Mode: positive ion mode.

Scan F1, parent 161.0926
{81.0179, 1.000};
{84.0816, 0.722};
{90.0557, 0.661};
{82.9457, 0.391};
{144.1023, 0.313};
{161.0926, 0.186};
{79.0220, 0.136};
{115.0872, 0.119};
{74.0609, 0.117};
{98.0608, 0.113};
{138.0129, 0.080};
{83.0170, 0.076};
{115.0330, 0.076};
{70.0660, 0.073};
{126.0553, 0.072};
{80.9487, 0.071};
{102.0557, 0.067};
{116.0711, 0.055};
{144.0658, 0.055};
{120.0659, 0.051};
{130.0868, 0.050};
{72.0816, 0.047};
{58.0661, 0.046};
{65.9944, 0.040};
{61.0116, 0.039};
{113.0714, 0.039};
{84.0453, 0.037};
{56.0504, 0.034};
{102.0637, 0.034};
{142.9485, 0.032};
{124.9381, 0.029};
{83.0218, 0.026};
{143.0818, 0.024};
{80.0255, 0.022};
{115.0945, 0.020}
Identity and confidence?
Ion C6H13N2O3+, likely [M+H]+ of C6H12N2O3; structure open. Retention 0.7 min.

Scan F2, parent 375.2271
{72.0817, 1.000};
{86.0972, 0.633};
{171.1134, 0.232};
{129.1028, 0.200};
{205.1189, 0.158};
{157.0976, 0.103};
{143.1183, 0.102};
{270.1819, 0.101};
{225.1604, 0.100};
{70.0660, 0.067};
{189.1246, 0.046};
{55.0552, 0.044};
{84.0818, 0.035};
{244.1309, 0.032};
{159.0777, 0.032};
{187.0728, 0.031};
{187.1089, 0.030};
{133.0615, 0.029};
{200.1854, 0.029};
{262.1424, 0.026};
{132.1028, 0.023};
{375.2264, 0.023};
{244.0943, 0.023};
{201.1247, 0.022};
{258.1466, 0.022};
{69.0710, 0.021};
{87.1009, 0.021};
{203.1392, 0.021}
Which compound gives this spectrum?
Fragments with one fitting formula: 171.1134 C8H15N2O2+, 157.0976 C7H13N2O2+, 143.1183 C7H15N2O+, 129.1028 C6H13N2O+, 86.0972 C5H12N+. Often a marker: 86.0972 (leucine or isoleucine immonium); isomers are possible. Retention 1.5 min.

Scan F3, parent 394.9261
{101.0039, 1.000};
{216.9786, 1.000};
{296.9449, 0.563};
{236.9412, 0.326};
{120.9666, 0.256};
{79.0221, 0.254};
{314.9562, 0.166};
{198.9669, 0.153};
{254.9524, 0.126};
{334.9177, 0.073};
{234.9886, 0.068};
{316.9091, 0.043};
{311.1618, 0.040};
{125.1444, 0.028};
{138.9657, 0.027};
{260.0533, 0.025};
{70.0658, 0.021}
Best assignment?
Likely inorganic or metal-containing ion. (p = 0.65). Retention 0.7 min.

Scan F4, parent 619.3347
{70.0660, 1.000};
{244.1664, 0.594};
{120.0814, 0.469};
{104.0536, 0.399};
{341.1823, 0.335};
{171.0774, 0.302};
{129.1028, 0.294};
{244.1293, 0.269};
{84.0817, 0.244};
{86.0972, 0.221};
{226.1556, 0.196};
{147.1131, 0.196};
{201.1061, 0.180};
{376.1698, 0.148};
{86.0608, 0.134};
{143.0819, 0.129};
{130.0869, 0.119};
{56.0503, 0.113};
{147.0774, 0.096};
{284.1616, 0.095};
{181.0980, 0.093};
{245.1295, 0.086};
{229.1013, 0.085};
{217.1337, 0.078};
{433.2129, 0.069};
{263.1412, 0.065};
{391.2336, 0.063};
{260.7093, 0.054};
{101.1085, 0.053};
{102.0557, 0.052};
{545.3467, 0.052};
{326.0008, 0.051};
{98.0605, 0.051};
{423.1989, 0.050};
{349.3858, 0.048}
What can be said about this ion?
Fragments with one fitting formula: 171.0774 C7H11N2O3+, 147.1131 C6H15N2O2+, 143.0819 C6H11N2O2+, 129.1028 C6H13N2O+, 120.0814 C8H10N+, 86.0972 C5H12N+, 86.0608 C4H8NO+, 84.0817 C5H10N+. Often a marker: 120.0814 (phenylalanine immonium), 86.0972 (leucine or isoleucine immonium), 84.0817 (lysine or pipecolate immonium); isomers are possible. Retention 3.7 min.

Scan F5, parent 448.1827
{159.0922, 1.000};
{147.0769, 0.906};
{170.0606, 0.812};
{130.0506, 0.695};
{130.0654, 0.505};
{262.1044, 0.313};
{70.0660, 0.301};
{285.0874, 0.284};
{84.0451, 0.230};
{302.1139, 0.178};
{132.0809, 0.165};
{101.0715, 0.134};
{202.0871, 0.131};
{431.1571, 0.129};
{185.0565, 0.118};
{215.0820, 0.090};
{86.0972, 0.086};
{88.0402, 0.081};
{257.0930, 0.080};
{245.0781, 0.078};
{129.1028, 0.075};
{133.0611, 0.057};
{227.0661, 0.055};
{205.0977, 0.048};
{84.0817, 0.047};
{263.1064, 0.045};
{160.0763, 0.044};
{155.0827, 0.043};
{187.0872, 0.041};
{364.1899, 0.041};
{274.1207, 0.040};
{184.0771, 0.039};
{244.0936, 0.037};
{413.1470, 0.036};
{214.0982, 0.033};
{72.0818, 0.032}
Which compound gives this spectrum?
Likely NC(=O)CCC(NC(=O)C(CC(=O)O)NC(=O)C(N)Cc1c[nH]c2ccccc12)C(=O)O or a close isomer (C20H25N5O7, [M+H]+). (p = 0.71). Retention 1.5 min.
Candidates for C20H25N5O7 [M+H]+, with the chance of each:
- NC(=O)CCC(NC(=O)C(CC(=O)O)NC(=O)C(N)Cc1c[nH]c2ccccc12)C(=O)O 71%
- something else 29%

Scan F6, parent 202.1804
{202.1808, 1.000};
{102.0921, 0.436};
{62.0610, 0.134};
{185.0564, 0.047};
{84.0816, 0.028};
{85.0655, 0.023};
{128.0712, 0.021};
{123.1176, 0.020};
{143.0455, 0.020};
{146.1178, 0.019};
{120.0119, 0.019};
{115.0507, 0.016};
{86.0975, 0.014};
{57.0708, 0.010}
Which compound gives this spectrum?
[M+H]+ of C11H23NO2, probably 4-Hydroxy-1-(2-hydroxyethyl)-2,2,6,6-tetramethylpiperidine, CC1(C)CC(O)CC(C)(C)N1CCO. (p = 0.76). Retention 0.7 min.
Candidates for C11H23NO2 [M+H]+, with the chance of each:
- 4-Hydroxy-1-(2-hydroxyethyl)-2,2,6,6-tetramethylpiperidine, CC1(C)CC(O)CC(C)(C)N1CCO 76%
- 1-(2-hydroxyethyl)-2,2,5,6-tetramethylpiperidin-4-ol, CC1C(O)CC(C)(C)N(CCO)C1C 4%
- 1-(2-hydroxyethyl)-2,2,5,5-tetramethylpiperidin-4-ol, CC1(C)CN(CCO)C(C)(C)CC1O 4%
- something else 16%

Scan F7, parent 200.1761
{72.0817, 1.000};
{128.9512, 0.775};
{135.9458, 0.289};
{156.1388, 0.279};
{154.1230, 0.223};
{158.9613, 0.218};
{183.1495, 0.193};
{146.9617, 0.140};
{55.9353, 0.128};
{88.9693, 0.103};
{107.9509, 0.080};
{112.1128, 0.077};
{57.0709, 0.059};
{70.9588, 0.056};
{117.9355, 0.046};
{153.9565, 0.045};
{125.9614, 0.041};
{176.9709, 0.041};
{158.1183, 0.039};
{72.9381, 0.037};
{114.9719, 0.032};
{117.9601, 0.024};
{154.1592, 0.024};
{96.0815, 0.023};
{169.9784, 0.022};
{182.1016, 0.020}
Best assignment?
Ion C10H22N3O+, likely [M+NH4]+ of C10H18N2O; structure open. (p = 0.71). Retention 6.0 min.

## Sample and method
Organism or sample type: Bifidobacterium longum
Acquired on: Q Exactive
Extract: methanol-water 1:1
Strain: ATCC 15697
Time: 0 h
Method: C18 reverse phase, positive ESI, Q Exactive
Treatment: no chemical mixture (control)
Study: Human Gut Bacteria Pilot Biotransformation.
